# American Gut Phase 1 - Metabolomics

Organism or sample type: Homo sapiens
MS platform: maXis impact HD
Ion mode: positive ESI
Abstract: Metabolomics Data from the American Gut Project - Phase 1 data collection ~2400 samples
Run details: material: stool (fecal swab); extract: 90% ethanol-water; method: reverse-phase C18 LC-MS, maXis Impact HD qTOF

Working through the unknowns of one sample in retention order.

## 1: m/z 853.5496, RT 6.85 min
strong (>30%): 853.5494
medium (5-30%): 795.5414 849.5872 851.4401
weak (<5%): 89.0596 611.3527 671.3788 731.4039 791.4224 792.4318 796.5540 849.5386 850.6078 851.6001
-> By mass alone: 89.0596 C4H9O2+. Formula: undetermined. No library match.

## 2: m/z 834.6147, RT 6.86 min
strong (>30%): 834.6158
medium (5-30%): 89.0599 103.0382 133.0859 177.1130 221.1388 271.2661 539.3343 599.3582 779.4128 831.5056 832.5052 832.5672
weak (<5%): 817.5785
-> Tentative composition C41H88NO15+. A better scan would help confirm this.

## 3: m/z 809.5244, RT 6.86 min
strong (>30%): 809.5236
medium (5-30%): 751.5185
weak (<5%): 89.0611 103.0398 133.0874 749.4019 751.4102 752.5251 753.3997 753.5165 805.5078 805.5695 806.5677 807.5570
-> [M+Na]+ of C39H78O15; a weak lead is CCCCCCCCCCCCCOCCOCCOCCOCCOCCOCCOCCOCCOCCOCCOCCOCCOCC(=O)O or something close to it.

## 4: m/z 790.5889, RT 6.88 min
strong (>30%): 89.0603 [C4H9O2+] 133.0859 787.4800 790.5898 [C39H84NO14+ (precursor)]
medium (5-30%): 85.1007 [C6H13+] 87.0445 [C4H7O2+] 103.0395 [C4H7O3+] 177.1111 271.2620 773.5591 787.5398 788.4875
weak (<5%): 117.0895 183.2133
-> Composition C39H84NO14+; not identified further. Likely class: Organooxygen compounds. Confidence 0.95.

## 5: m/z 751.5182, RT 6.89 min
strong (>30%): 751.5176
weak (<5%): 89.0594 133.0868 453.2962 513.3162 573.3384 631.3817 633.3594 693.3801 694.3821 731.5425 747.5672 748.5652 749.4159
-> Tentative composition C37H76NaO13+. Another ion of the same compound would help confirm this.

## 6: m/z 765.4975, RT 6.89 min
strong (>30%): 765.4979 [C37H74NaO14+ (precursor)]
medium (5-30%): 707.4916 [C35H72NaO12+ (loss of C2H2O2)]
weak (<5%): 89.0590 [C4H9O2+] 103.0375 133.0867 465.2969 525.3255 645.3718 706.3859 708.4934 709.5013 761.5420 762.5540 763.5441
-> Ion C37H74NaO14+, likely [M+Na]+ of C37H74O14; structure open. Another ion of the same compound would help confirm this. Confidence 0.88.

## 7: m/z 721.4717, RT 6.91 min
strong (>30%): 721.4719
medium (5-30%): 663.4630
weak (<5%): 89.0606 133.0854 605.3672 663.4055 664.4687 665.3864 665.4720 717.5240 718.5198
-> Tentative composition C35H70NaO13+. Another ion of the same compound would help confirm this.

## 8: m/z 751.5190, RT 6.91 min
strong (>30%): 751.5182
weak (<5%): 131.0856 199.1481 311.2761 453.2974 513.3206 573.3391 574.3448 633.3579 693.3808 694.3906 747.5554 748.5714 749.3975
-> Tentative composition C37H76NaO13+. Another ion of the same compound would help confirm this.

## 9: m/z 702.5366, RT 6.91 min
strong (>30%): 702.5379 [C35H76NO12+ (precursor)]
medium (5-30%): 85.1013 [C6H13+] 89.0603 [C4H9O2+] 103.0391 [C4H7O3+] 133.0855 177.1116 [C8H17O4+] 685.5101 [C35H73O12+ (loss of NH3)] 699.4271 699.4825 700.4364 700.4747
weak (<5%): 87.0444 [C4H7O2+] 271.2654 686.5159
-> [M+NH4]+ of C35H72O12; a weak lead is CCCCCCCCCCCCCOCCOCCOCCOCCOCCOCCOCCOCCOCCOCCOCCO or something close to it. Confidence 0.51.
Ranked candidates for C35H72O12 [M+NH4]+: CCCCCCCCCCCCCOCCOCCOCCOCCOCCOCCOCCOCCOCCOCCOCCO 0.41; CC(C)CCCCCCCCCCOCCOCCOCCOCCOCCOCCOCCOCCOCCOCCOCCO 0.07; other 0.52

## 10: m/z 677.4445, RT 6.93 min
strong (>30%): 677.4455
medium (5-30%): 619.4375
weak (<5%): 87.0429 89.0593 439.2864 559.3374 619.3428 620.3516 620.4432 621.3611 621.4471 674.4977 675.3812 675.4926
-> Composition C33H66NaO12+; not identified further. Another ion of the same compound would help confirm this.

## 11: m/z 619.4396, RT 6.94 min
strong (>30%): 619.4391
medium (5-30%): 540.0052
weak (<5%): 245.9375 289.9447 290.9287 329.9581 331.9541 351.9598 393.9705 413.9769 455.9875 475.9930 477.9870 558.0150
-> Tentative composition C31H64NaO10+. Another ion of the same compound would help confirm this.

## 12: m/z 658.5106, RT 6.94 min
strong (>30%): 89.0602 [C4H9O2+] 658.5102 [C33H72NO11+ (precursor)]
medium (5-30%): 103.0371 133.0870 177.1118 [C8H17O4+] 641.4846 [C33H69O11+ (loss of NH3)] 642.4875 655.4047
weak (<5%): 85.1017 [C6H13+] 87.0441 [C4H7O2+] 99.1173 [C7H15+] 113.1316 134.0892 655.4678
-> [M+NH4]+ of C33H68O11; a weak lead is C13-Alcohol-10-ethoxylate, CCCCCCCCCCCCCOCCOCCOCCOCCOCCOCCOCCOCCOCCOCCO or something close to it. Likely class: Organooxygen compounds. A better scan would help confirm this. Confidence 0.51.
Ranked candidates for C33H68O11 [M+NH4]+: C13-Alcohol-10-ethoxylate, CCCCCCCCCCCCCOCCOCCOCCOCCOCCOCCOCCOCCOCCOCCO 0.31; other 0.69

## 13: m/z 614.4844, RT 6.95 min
strong (>30%): 614.4839 [C31H68NO10+ (precursor)]
medium (5-30%): 89.0598 [C4H9O2+] 133.0865 177.1114 415.2499 597.4591 [C31H65O10+ (loss of NH3)] 598.4603
weak (<5%): 85.1000 103.0387 [C4H7O3+] 178.1173 183.2086 271.2646 [C17H35O2+] 315.2874 611.3752
-> [M+NH4]+ of C31H64O10; a weak lead is CCCCCCCCCCCCCOCCOCCOCCOCCOCCOCCOCCOCCOCCO or something close to it. Confidence 0.51.
Ranked candidates for C31H64O10 [M+NH4]+: CCCCCCCCCCCCCOCCOCCOCCOCCOCCOCCOCCOCCOCCO 0.37; CC(C)CCCCCCCCCCOCCOCCOCCOCCOCCOCCOCCOCCOCCO 0.06; CCCCCCCCCCC(C)COCCOCCOCCOCCOCCOCCOCCOCCOCCO 0.04; other 0.53

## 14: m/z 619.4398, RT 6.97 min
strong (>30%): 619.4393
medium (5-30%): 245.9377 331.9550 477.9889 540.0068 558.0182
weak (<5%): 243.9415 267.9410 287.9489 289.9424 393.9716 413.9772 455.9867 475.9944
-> Tentative composition C31H64NaO10+. Another ion of the same compound would help confirm this.

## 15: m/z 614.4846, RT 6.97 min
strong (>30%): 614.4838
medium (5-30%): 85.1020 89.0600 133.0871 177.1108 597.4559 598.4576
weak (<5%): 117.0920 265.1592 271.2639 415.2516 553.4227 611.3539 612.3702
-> Composition C31H68NO10+; not identified further. A better scan would help confirm this.

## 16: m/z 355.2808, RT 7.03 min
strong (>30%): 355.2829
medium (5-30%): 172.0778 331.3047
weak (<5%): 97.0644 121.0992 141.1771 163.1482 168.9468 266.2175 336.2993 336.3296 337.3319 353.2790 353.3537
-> Tentative composition C19H40NaO4+. Another ion of the same compound would help confirm this.

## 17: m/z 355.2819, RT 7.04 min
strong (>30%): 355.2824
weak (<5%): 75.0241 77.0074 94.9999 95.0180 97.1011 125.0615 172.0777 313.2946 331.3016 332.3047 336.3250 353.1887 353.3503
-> Composition C19H40NaO4+; not identified further. Another ion of the same compound would help confirm this.

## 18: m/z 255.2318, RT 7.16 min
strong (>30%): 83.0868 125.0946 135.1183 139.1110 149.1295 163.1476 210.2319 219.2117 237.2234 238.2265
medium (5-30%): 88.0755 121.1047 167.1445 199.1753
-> Composition C16H31O2+; not identified further. Some main peaks are unassigned, so the spectrum may be mixed.

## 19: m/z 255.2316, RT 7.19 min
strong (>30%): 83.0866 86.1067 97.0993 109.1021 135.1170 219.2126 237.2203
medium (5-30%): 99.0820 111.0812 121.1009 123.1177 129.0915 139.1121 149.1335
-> Composition C16H31O2+; not identified further.

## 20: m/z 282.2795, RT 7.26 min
strong (>30%): 282.2793 [C18H36NO+ (precursor)]
medium (5-30%): 97.1015 [C7H13+] 247.2424 [C18H31+ (loss of H2O + NH3)] 265.2527 [C18H33O+ (loss of NH3)]
weak (<5%): 81.0702 [C6H9+] 83.0856 [C6H11+] 95.0853 [C7H11+] 111.1170 [C8H15+] 114.0911 [C6H12NO+] 121.1007 [C9H13+] 125.0961 [C8H13O+] 128.1078 [C7H14NO+] 135.1177 [C10H15+] 149.1314
-> A weak lead: FA 18:1 amide, C18H35NO, [M+H]+. Confidence 0.52.

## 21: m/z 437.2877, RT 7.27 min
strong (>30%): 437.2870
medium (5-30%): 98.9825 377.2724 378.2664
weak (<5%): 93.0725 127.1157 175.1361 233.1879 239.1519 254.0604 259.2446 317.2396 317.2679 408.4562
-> Composition C23H42NaO6+; not identified further. A better scan would help confirm this.

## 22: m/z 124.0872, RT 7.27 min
strong (>30%): 124.0873 [C6H10N3+ (precursor)]
weak (<5%): 83.0609 [C4H7N2+ (loss of C2H3N)] 84.0411
-> Composition C6H10N3+; not identified further. A better scan would help confirm this. Confidence 0.98.

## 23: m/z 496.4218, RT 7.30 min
strong (>30%): 89.0597 133.0845 177.1120 283.1747 [C12H27O7+] 479.3942 [C26H55O7+ (loss of NH3)]
medium (5-30%): 85.1014 [C6H13+] 193.1293 221.1372 284.1746 285.2834 377.2935 480.4013 481.3911 496.4213 [C26H58NO7+ (precursor)]
-> [M+NH4]+ of C26H54O7; a weak lead is 3,6,9,12,15,18-Hexaoxadotriacontan-1-ol, CCCCCCCCCCCCCCOCCOCCOCCOCCOCCOCCO or something close to it. Confidence 0.63.
Ranked candidates for C26H54O7 [M+NH4]+: 3,6,9,12,15,18-Hexaoxadotriacontan-1-ol, CCCCCCCCCCCCCCOCCOCCOCCOCCOCCOCCO 0.63; other 0.37

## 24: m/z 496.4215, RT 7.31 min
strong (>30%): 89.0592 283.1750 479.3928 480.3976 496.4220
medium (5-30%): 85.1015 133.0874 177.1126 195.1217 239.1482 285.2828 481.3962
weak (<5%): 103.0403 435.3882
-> Composition C26H58NO7+; not identified further.

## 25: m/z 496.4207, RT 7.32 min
strong (>30%): 89.0602 479.3940 [C26H55O7+ (loss of NH3)] 480.3994 496.4207 [C26H58NO7+ (precursor)]
medium (5-30%): 85.1030 127.1504 133.0866 177.1121 197.2237 283.1736 285.2813 481.3902
weak (<5%): 83.0857 [C6H11+] 178.1182
-> Ion C26H58NO7+, likely [M+NH4]+ of C26H54O7; structure open. A better scan would help confirm this. Confidence 0.70.
Ranked candidates for C26H54O7 [M+NH4]+: 3,6,9,12,15,18-Hexaoxadotriacontan-1-ol, CCCCCCCCCCCCCCOCCOCCOCCOCCOCCOCCO 0.29; other 0.71

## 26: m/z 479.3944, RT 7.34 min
strong (>30%): 89.0605 133.0860 283.1750 [C12H27O7+] 479.3960 [C26H55O7+ (precursor)]
medium (5-30%): 141.1666 177.1095 195.1177 197.2296 221.1425 283.1367 284.1749 285.2789 [C18H37O2+] 329.3026 435.3773
-> Ion C26H55O7+, likely [M+H]+ of C26H54O7; structure open. A better scan would help confirm this. Confidence 0.73.
Ranked candidates for C26H54O7 [M+H]+: 3,6,9,12,15,18-Hexaoxadotriacontan-1-ol, CCCCCCCCCCCCCCOCCOCCOCCOCCOCCOCCO 0.31; CCCCCCCCCCCCCCC(O)COCCOCCOCCOCCOCCO 0.04; CC(C)(C)OCCCCCCCCCCCCOCCOCCOCCOCCOCCO 0.04; CCCCCCCCCCCCCCOCOCCCOCCOCCOCCOCCO 0.04; CCCCCCCCCCOCCOCCOCCOCCOCCOCCCCCCO 0.03; other 0.54

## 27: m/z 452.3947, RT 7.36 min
strong (>30%): 89.0608 435.3688 [C24H51O6+ (loss of NH3)]
medium (5-30%): 85.1017 [C6H13+] 98.9827 133.0876 239.1463 285.2778 433.3519 436.3735 449.2882 452.3900
weak (<5%): 151.0938 177.1133 450.2895
-> Ion C24H54NO6+, likely [M+NH4]+ of C24H50O6; structure open. A better scan would help confirm this. Confidence 0.93.
Ranked candidates for C24H50O6 [M+NH4]+: CCCCCCCCCCCCCCOCCOCCOCCOCCOCCO 0.47; other 0.53

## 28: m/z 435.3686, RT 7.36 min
strong (>30%): 89.0600 98.9852 133.0864 239.1500 [C10H23O6+] 435.3690 [C24H51O6+ (precursor)]
medium (5-30%): 83.0873 90.0634 127.1487 [C9H19+] 155.1757 177.1112 285.2769 317.2547 377.2678 378.2728
-> Ion C24H51O6+, likely [M+H]+ of C24H50O6; structure open. A better scan would help confirm this. Confidence 0.77.
Ranked candidates for C24H50O6 [M+H]+: CCCCCCCCCCCCCCOCCOCCOCCOCCOCCO 0.34; CCCCCCCCOCCOCCOCCOCCOCCOCCCCCC 0.17; CCCCCCCOCCOCCOCCOCCOCCOCCCCCCC 0.04; CCCCCCCCCCOCCOCCOCCOCCOCCOCCCC 0.03; other 0.42

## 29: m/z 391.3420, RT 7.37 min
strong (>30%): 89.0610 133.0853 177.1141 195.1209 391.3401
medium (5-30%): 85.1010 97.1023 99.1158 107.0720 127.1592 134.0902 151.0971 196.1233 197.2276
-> By mass alone: 151.0971 C6H15O4+, 85.1010 C6H13+. Formula: undetermined. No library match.
